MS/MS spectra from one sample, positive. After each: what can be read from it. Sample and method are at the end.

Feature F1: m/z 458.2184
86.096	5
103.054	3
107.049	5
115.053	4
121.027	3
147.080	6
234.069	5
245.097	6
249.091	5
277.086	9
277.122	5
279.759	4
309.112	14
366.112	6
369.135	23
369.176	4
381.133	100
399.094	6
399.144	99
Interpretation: Likely formula C25H32NO7 ([M]+, ion C25H32NO7+). Estimated probability 0.73. Retention time: 2.1 min.
Possible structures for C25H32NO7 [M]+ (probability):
COc1cc(C2Oc3c(OC)cc(C=CC(=O)OCC[N+](C)(C)C)cc3C2CO)ccc1O (in silico): 0.11
other: 0.89
Peak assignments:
399.144 C22H23O7+ (loss of C3H9N)
381.133 C22H21O6+ (loss of C3H11NO)
309.112 C19H17O4+ (loss of C6H15NO3)
277.122 C19H17O2+ (loss of C6H15NO5)
249.091 C17H13O2+
245.097 C18H13O+
147.080 C10H11O+
107.049 C7H7O+
86.096 C5H12N+

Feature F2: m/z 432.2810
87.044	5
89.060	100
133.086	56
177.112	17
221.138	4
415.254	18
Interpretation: Likely Nonaethylene glycol, OCCOCCOCCOCCOCCOCCOCCOCCOCCO (C18H38O10, [M+NH4]+). Class: Organooxygen compounds. Estimated probability 0.88. Retention time: 1.0 min.
Possible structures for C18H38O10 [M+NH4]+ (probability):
Nonaethylene glycol, OCCOCCOCCOCCOCCOCCOCCOCCOCCO: 0.88
other: 0.12
Peak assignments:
415.254 C18H39O10+ (loss of NH3)
177.112 C8H17O4+ from *CCOCCOCCOCCO
133.086 C6H13O3+ from *CCOCCOCCO
89.060 C4H9O2+ from *CCOCCO
87.044 C4H7O2+

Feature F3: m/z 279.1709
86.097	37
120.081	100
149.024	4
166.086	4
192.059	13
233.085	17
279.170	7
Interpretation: Tentatively H-Phe-Leu-OH, CC(C)CC(NC(=O)C(N)Cc1ccccc1)C(=O)O or a related isomer (C15H22N2O3, [M+H]+). Estimated probability 0.53. Retention time: 1.3 min.
Peak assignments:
279.170 C15H23N2O3+ (precursor)
120.081 C8H10N+ (loss of C7H13NO3)
86.097 C5H12N+ (loss of C10H11NO3)

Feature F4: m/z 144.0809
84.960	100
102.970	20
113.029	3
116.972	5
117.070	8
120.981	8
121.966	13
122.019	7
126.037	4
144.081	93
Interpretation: Ion formula probably C10H10N+. Some main peaks are unassigned, so the spectrum may be mixed. Retention time: 1.1 min.

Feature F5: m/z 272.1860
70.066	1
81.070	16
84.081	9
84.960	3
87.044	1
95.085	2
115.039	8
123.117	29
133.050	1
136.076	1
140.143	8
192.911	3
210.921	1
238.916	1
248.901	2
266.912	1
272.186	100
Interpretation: Tentatively COC(=O)CCC(=O)OC1CC(C)(C)NC(C)(C)C1 or a related isomer (C14H25NO4, [M+H]+). Estimated probability 0.50. Retention time: 0.9 min.
Possible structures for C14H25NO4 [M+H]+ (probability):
COC(=O)CCC(=O)OC1CC(C)(C)NC(C)(C)C1: 0.38
CC1(C)CC(OC(=O)CCCC(=O)O)CC(C)(C)N1: 0.37
other: 0.25
Peak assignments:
272.186 C14H26NO4+ (precursor)
140.143 C9H18N+ (loss of C5H8O4)
136.076 C8H10NO+ (loss of C6H16O3)
133.050 C5H9O4+ (loss of C9H17N)
123.117 C9H15+ (loss of C5H11NO4)
115.039 C5H7O3+ (loss of C9H19NO)
95.085 C7H11+ (loss of C7H15NO4)
84.081 C5H10N+ (loss of C9H16O4)
81.070 C6H9+ (loss of C8H17NO4)

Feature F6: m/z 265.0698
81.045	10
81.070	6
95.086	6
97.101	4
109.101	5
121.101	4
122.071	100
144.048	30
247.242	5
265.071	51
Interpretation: Likely lumichrome, Cc1cc2nc3[nH]c(=O)[nH]c(=O)c3nc2cc1C (C12H10N4O2, [M+Na]+). Class: Pteridines and derivatives. This ion alone may not settle the call. Estimated probability 0.88. Retention time: 2.3 min.
Peak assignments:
265.071 C12H10N4NaO2+ (precursor)
122.071 C6H8N3+ (loss of C6H2NNaO2)
81.045 C4H5N2+ (loss of C8H5N2NaO2)

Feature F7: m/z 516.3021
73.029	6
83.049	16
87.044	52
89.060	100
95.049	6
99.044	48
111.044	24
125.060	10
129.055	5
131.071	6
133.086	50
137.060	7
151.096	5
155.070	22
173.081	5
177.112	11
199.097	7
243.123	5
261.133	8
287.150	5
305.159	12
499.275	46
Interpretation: Ion formula probably C22H46NO12+. Estimated probability 0.69. Retention time: 1.0 min.
Possible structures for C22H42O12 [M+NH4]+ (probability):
OCCOCCOCCOCCOC1COC2C(OCCOCCOCCOCCO)COC12: 0.28
O=C(CCCCC(=O)OCCOCCOCCOCCO)OCCOCCOCCOCCO: 0.06
OCCOCCOCCOCCOCCOC1COC2C(OCCOCCOCCO)COC12 (in silico): 0.03
other: 0.63
Peak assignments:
499.275 C22H43O12+ (loss of NH3)
261.133 C12H21O6+
243.123 C12H19O5+
199.097 C10H15O4+
177.112 C8H17O4+
173.081 C8H13O4+
155.070 C8H11O3+
151.096 C6H15O4+
137.060 C8H9O2+
133.086 C6H13O3+
131.071 C6H11O3+
129.055 C6H9O3+
125.060 C7H9O2+
111.044 C6H7O2+
99.044 C5H7O2+
95.049 C6H7O+
89.060 C4H9O2+
87.044 C4H7O2+
83.049 C5H7O+
73.029 C3H5O2+

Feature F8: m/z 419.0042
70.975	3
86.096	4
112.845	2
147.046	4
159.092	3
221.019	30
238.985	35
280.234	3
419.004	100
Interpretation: Low-mass fragments fit 159.092 C10H11N2+, 86.096 C5H12N+. Retention time: 1.1 min.

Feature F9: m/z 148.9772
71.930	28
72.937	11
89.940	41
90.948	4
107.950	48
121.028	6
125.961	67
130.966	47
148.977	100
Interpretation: Likely inorganic or metal-containing ion. Estimated probability 0.80. Retention time: 1.0 min.

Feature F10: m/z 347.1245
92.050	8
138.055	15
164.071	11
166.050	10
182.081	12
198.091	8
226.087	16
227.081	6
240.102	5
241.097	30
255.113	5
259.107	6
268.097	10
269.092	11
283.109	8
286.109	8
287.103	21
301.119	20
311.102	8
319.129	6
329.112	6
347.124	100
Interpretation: Likely formula C17H18N2O6 ([M+H]+, ion C17H19N2O6+). Estimated probability 0.81. Retention time: 1.2 min.
Peak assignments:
347.124 C17H19N2O6+ (precursor)
319.129 C16H19N2O5+ (loss of CO)
311.102 C17H15N2O4+ (loss of 2 H2O)
301.119 C16H17N2O4+ (loss of CH2O2)
287.103 C15H15N2O4+ (loss of C2H4O2)
283.109 C16H15N2O3+ (loss of CH2O2 + H2O)
269.092 C15H13N2O3+ (loss of C2H6O3)
268.097 C16H14NO3+ (loss of CH5NO3)
259.107 C14H15N2O3+ (loss of C3H4O3)
255.113 C15H15N2O2+ (loss of C2H4O4)
241.097 C14H13N2O2+ (loss of C3H6O4)
240.102 C15H14NO2+ (loss of C2H5NO4)
227.081 C13H11N2O2+ (loss of C4H8O4)
226.087 C14H12NO2+ (loss of C3H7NO4)
198.091 C13H12NO+ (loss of C4H7NO5)
182.081 C9H12NO3+ (loss of C8H7NO3)
166.050 C8H8NO3+ (loss of C9H11NO3)
164.071 C9H10NO2+ (loss of C8H9NO4)
138.055 C7H8NO2+
92.050 C6H6N+

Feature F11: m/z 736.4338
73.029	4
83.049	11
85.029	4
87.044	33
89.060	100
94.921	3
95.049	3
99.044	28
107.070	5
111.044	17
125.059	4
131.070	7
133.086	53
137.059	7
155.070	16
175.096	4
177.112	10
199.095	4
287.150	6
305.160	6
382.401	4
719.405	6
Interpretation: Likely formula C32H62O17 ([M+NH4]+, ion C32H66NO17+). Estimated probability 0.87. Retention time: 1.8 min.
Possible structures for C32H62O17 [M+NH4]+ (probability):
OCCOCCOCCOCCOCCOCCOCCOC1COC2C(OCCOCCOCCOCCOCCOCCO)COC12 (in silico): 0.12
other: 0.88
Peak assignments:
719.405 C32H63O17+ (loss of NH3)
305.160 C14H25O7+
177.112 C8H17O4+
175.096 C8H15O4+
155.070 C8H11O3+
137.059 C8H9O2+
133.086 C6H13O3+
131.070 C6H11O3+
125.059 C7H9O2+
111.044 C6H7O2+
107.070 C4H11O3+
99.044 C5H7O2+
89.060 C4H9O2+
87.044 C4H7O2+
85.029 C4H5O2+
83.049 C5H7O+

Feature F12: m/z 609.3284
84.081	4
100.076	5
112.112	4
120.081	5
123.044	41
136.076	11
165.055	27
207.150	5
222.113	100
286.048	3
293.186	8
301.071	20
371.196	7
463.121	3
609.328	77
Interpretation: Likely formula C33H44N4O7 ([M+H]+, ion C33H45N4O7+). Estimated probability 0.73. Retention time: 2.2 min.
Peak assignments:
609.328 C33H45N4O7+ (precursor)
371.196 C21H27N2O4+
301.071 C16H13O6+
293.186 C16H25N2O3+
222.113 C12H16NO3+
207.150 C12H19N2O+
165.055 C9H9O3+
136.076 C8H10NO+
123.044 C7H7O2+
120.081 C8H10N+
100.076 C5H10NO+

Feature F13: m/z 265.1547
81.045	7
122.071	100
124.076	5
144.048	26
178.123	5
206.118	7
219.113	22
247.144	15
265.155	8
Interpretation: Precursor loses H2O to 247.144, C2H6O to 219.113. Low-mass fragments fit 124.076 C7H10NO+, 81.045 C4H5N2+. Retention time: 1.1 min.

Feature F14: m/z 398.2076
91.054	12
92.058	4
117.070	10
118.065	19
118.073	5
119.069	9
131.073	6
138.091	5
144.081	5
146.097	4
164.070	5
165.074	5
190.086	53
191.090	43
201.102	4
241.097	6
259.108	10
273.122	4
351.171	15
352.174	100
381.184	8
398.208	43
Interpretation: Ion formula probably C22H28N3O4+. Estimated probability 0.58. Retention time: 2.1 min.
Possible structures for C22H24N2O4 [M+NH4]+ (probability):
O=CC(CCc1ccccc1)NC1CCc2ccccc2N(CC(=O)O)C1=O: 0.30
other: 0.70
Peak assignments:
398.208 C22H28N3O4+ (precursor)
351.171 C21H23N2O3+ (loss of CH5NO)
259.108 C14H15N2O3+ (loss of C8H13NO)
241.097 C14H13N2O2+ (loss of C8H15NO2)
190.086 C11H12NO2+
164.070 C9H10NO2+
146.097 C10H12N+
144.081 C10H10N+
138.091 C8H12NO+
118.065 C8H8N+
117.070 C9H9+
91.054 C7H7+

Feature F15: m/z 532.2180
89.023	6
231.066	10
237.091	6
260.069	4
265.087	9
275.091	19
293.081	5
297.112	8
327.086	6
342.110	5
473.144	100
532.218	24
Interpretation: Precursor loses C3H9N to 473.144. Low-mass fragments fit 89.023 C3H5O3+. Retention time: 1.0 min.

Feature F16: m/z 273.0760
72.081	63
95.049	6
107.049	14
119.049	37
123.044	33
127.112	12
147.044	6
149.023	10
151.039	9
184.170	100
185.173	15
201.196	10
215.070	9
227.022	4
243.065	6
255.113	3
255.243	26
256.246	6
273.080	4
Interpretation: Ion formula probably C15H13O5+. This ion alone may not settle the call. Some main peaks are unassigned, so the spectrum may be mixed. Retention time: 1.0 min.

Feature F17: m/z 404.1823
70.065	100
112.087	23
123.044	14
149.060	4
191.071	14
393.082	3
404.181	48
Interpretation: Candidate ion formulas, none certain: C20H26N3O6+ (88% of fragment height). If right, neutral C20H25N3O6, [M+H]+. Assuming C20H26N3O6+: assigned ions: 191.071 C11H11O3+, 123.044 C7H7O2+, 112.087 C5H10N3+, 70.065 C4H8N+. Retention time: 1.6 min.

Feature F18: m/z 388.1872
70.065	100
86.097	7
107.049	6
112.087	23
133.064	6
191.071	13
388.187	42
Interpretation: Ion formula probably C20H26N3O5+. This ion alone may not settle the call. Estimated probability 0.64. Retention time: 2.1 min.
Peak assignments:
388.187 C20H26N3O5+ (precursor)
191.071 C11H11O3+ (loss of C9H15N3O2)
133.064 C9H9O+
112.087 C5H10N3+
107.049 C7H7O+
86.097 C5H12N+
70.065 C4H8N+

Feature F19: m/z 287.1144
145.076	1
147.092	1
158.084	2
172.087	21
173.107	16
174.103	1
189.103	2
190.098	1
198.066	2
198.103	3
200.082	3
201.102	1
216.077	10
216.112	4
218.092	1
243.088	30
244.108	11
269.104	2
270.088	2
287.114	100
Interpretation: Tentatively 10-(2-hydroxyethyl)-7,8-dimethylbenzo[g]pteridine-2,4-dione, Cc1cc2nc3c(=O)[nH]c(=O)nc-3n(CCO)c2cc1C or a related isomer (C14H14N4O3, [M+H]+). Estimated probability 0.53. Retention time: 1.3 min.
Possible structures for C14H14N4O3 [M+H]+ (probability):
10-(2-hydroxyethyl)-7,8-dimethylbenzo[g]pteridine-2,4-dione, Cc1cc2nc3c(=O)[nH]c(=O)nc-3n(CCO)c2cc1C: 0.45
other: 0.55
Peak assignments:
287.114 C14H15N4O3+ (precursor)
270.088 C14H12N3O3+ (loss of NH3)
269.104 C14H13N4O2+ (loss of H2O)
244.108 C13H14N3O2+ (loss of HNCO)
243.088 C12H11N4O2+ (loss of C2H4O)
218.092 C11H12N3O2+ (loss of C3H3NO)
216.112 C12H14N3O+ (loss of C2HNO2)
216.077 C11H10N3O2+ (loss of C3H5NO)
200.082 C11H10N3O+ (loss of C3H5NO2)
198.103 C12H12N3+ (loss of C2H3NO3)
198.066 C11H8N3O+ (loss of C3H7NO2)
190.098 C10H12N3O+ (loss of C4H3NO2)
189.103 C11H13N2O+ (loss of C3H2N2O2)
173.107 C11H13N2+ (loss of C3H2N2O3)
172.087 C10H10N3+ (loss of C4H5NO3)
145.076 C9H9N2+ (loss of C5H6N2O3)

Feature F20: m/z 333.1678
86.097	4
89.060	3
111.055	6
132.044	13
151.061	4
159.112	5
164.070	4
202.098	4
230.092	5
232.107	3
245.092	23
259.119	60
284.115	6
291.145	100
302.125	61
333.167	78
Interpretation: Ion formula probably C15H21N6O3+. Estimated probability 0.71. Retention time: 1.5 min.
Peak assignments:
333.167 C15H21N6O3+ (precursor)
302.125 C14H16N5O3+ (loss of CH5N)
291.145 C14H19N4O3+ (loss of CH2N2)
284.115 C14H14N5O2+ (loss of CH7NO)
259.119 C13H15N4O2+ (loss of C2H6N2O)
245.092 C13H13N2O3+ (loss of C2H8N4)
230.092 C12H12N3O2+ (loss of C3H9N3O)
202.098 C11H12N3O+ (loss of C4H9N3O2)
159.112 C7H15N2O2+ (loss of C8H6N4O)
151.061 C6H7N4O+ (loss of C9H14N2O2)
132.044 C8H6NO+
111.055 C5H7N2O+
86.097 C5H12N+

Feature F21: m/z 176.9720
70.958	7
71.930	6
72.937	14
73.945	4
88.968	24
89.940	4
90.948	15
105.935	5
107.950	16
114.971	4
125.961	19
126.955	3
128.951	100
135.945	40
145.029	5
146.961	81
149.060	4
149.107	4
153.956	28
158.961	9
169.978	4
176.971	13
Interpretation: Likely inorganic or metal-containing ion. Estimated probability 0.80. Retention time: 1.1 min.

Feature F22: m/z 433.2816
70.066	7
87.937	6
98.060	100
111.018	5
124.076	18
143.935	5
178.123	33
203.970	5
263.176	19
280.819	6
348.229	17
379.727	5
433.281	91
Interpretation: Tentatively O=C1CCCN1CCC(CC(CCN1CCCC1=O)N1CCCC1=O)N1CCCC1=O or a related isomer (C23H36N4O4, [M+H]+). Estimated probability 0.52. Retention time: 1.3 min.
Possible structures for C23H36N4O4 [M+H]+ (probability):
O=C1CCCN1CCC(CC(CCN1CCCC1=O)N1CCCC1=O)N1CCCC1=O: 0.40
other: 0.60
Peak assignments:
433.281 C23H37N4O4+ (precursor)
348.229 C19H30N3O3+ (loss of C4H7NO)
263.176 C15H23N2O2+ (loss of C8H14N2O2)
178.123 C11H16NO+
124.076 C7H10NO+
98.060 C5H8NO+
70.066 C4H8N+

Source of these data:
Listed for the study as a whole: Homo sapiens, Solanum lycopersicum
Instrument: Q Exactive
Preparation in this study: Extraction in 70/30 MeOH/water, Oasis HLB SPE, resuspended with amitriptyline internal standard. UHPLC Kinetex C18 or C18 polar column, water/acetonitrile with formic acid, Q Exactive positive mode, data-dependent MS2.
Run details: material: mixture of extracts; group: mixture percent fecal 1_fecal 2_tomato_serum: 50_50_0_0; method: C18-polar chromatography, positive mode, Q Exactive; extract: 70/30 methanol/water, SPE
Project: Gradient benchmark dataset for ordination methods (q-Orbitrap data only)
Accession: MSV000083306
